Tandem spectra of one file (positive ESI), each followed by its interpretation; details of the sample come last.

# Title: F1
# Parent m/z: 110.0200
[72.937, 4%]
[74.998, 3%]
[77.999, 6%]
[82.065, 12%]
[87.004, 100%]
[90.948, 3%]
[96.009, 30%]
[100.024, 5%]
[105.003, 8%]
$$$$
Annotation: Likely magnesium adduct ion: MgC2H4N3O+. (p = 0.92). Eluted at 12.7 min.

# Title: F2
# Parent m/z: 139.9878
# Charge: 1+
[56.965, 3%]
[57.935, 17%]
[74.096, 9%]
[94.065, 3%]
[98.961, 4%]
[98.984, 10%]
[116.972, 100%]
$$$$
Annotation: Likely inorganic or metal-containing ion. (p = 0.80). Eluted at 12.7 min.

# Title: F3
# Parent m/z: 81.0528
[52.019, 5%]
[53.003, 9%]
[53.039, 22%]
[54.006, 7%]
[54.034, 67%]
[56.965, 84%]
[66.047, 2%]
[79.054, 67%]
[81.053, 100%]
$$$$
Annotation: No confident formula. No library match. Eluted at 12.7 min.

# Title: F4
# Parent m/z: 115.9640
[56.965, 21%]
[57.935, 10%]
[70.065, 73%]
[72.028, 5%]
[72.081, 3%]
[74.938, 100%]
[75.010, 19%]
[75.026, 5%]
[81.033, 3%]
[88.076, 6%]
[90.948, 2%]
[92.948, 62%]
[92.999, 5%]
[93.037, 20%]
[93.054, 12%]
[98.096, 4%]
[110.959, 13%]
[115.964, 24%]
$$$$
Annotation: Likely nickel adduct ion: NiC2H4NO+. (p = 0.82). Eluted at 12.7 min.

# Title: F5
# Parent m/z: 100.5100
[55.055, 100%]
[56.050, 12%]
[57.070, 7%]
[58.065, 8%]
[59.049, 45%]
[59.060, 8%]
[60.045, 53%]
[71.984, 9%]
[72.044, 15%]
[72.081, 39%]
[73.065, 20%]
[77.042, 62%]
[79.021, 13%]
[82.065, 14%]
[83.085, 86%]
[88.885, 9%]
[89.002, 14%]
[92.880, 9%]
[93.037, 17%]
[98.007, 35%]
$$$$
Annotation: No confident formula. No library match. Eluted at 12.6 min.

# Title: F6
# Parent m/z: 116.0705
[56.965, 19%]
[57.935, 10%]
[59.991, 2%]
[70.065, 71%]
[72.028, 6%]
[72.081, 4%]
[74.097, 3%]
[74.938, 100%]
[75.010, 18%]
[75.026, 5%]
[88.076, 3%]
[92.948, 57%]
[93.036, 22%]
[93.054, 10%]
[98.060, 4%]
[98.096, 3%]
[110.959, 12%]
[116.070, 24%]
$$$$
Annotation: The ion is C5H10NO2+. Some main peaks are unassigned, so the spectrum may be mixed. Eluted at 12.7 min.

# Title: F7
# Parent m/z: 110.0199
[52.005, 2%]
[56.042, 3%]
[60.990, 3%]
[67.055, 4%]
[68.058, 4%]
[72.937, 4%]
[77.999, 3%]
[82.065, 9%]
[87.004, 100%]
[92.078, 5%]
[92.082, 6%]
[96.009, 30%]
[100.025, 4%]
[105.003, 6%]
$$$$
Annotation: Likely magnesium adduct ion: MgC2H4N3O+. (p = 0.92). Eluted at 12.8 min.

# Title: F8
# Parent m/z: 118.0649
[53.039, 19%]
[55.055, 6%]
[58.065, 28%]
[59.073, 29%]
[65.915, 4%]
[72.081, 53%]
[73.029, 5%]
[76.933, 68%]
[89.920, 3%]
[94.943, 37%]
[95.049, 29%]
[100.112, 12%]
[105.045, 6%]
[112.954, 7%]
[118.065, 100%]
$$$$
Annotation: The ion is C8H8N+. Eluted at 12.8 min.

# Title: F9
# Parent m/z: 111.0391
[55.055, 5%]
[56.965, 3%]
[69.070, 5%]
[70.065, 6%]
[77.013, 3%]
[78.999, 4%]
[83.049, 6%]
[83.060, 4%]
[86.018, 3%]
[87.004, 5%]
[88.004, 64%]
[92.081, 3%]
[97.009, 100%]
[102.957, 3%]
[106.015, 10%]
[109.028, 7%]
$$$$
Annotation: No confident formula. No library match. Eluted at 12.7 min.

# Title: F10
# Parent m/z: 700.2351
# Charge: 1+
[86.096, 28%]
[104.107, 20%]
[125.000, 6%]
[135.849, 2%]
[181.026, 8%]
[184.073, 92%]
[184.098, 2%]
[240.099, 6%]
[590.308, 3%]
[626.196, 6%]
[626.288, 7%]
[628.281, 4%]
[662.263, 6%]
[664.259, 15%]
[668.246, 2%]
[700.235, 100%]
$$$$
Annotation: Precursor loses HCl to 664.259. Low-mass fragments fit 104.107 C5H14NO+, 86.096 C5H12N+. No confident formula. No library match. Eluted at 12.8 min.

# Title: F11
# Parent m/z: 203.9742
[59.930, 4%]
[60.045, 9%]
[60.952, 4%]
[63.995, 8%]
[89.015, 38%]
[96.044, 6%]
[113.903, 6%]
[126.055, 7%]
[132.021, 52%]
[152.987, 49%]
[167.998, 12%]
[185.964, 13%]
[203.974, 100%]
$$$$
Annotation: C5H9Cl3NO+; most likely C5H8Cl3NO as [M+H]+. No structure assigned. (p = 0.79). Eluted at 12.7 min.
Fragment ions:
  60.045 C2H6NO+
  63.995 CH3ClN+
  89.015 C4H6Cl+
  152.987 C5H7Cl2O+ (H2ClN lost)
  167.998 C5H8Cl2NO+ (HCl lost)
  185.964 C5H7Cl3N+ (H2O lost)
  203.974 precursor

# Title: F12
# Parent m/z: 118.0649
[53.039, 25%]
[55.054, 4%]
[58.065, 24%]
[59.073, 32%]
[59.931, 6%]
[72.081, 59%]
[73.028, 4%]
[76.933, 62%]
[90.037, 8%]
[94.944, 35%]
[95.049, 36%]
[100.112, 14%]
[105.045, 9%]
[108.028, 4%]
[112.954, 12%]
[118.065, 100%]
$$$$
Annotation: The ion is C8H8N+. Eluted at 12.7 min.

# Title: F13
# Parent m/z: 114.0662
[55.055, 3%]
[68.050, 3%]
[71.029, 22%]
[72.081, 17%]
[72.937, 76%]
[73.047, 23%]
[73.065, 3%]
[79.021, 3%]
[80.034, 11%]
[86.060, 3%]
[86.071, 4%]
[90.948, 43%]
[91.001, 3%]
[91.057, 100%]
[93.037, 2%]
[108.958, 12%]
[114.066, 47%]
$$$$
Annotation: Best ion formula, uncertain: C4H8N3O+. The call may need more than this one scan. Some main peaks are unassigned, so the spectrum may be mixed. Eluted at 12.7 min.

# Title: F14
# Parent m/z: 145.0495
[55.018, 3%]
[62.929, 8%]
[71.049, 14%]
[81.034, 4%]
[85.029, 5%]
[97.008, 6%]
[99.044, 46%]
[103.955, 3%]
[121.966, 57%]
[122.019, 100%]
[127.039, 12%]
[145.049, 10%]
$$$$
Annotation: The ion is C6H9O4+. Some main peaks are unassigned, so the spectrum may be mixed. Eluted at 12.7 min.

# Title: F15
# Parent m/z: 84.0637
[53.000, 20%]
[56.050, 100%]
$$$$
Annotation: C4H7N2+; most likely C4H6N2 as [M+H]+. No structure assigned. The selected precursor is its M+1 isotope peak. (p = 0.75). Eluted at 12.8 min.

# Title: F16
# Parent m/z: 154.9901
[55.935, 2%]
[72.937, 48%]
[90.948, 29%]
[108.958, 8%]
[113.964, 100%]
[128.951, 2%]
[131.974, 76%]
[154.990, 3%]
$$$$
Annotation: Likely inorganic or metal-containing ion. (p = 0.80). Eluted at 12.7 min.

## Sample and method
Sample origin: Homo sapiens
Preparation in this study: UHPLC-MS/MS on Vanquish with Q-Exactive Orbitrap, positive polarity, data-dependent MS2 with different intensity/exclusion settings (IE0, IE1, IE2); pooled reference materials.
Material: serum
Method: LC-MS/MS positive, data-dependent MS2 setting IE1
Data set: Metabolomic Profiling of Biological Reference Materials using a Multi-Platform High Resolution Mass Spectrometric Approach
